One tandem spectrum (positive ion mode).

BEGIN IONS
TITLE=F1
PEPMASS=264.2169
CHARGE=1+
59.0496 128 C3H7O+
70.0654 257 C4H8N+ loss of C9H22O4
71.0494 209 C4H7O+ loss of C9H23NO3
72.0810 96 C4H10N+ loss of C9H20O4
73.0650 188 C4H9O+ loss of C9H21NO3
84.0808 188 C5H10N+ loss of C8H20O4
86.0964 343 C5H12N+ loss of C8H18O4
91.8889 186
101.0598 151 C5H9O2+ loss of C8H21NO2
116.0709 223 C5H10NO2+ loss of C8H20O2
120.0811 132 C8H10N+ loss of C5H20O4
129.1028 94
130.0864 193 C6H12NO2+ loss of C7H18O2
166.1229 117 C10H16NO+ loss of C3H14O3
183.1381 936 C11H19O2+ loss of C2H11NO2
201.1487 999 C11H21O3+ loss of C2H9NO
202.1520 107
204.1384 338
205.0858 141
214.1617 90
229.1541 113
264.2168 95 C13H30NO4+ (precursor)
END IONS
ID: Ion formula probably C13H30NO4+. Estimated probability 0.57. Observed at 2.3 min.
Possible structures for C13H29NO4 [M+H]+ (probability): N-(2,2-diethoxyethyl)-2,2-diethoxy-N-methylethanamine, CCOC(CN(C)CC(OCC)OCC)OCC, p=0.10; something else, p=0.90

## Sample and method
Species: Homo sapiens
Mass spectrometer: Q Exactive
Material: stool
Method: positive mode, Q Exactive
Clinical group: schizophrenia
Study: Schizophrenia and aging study
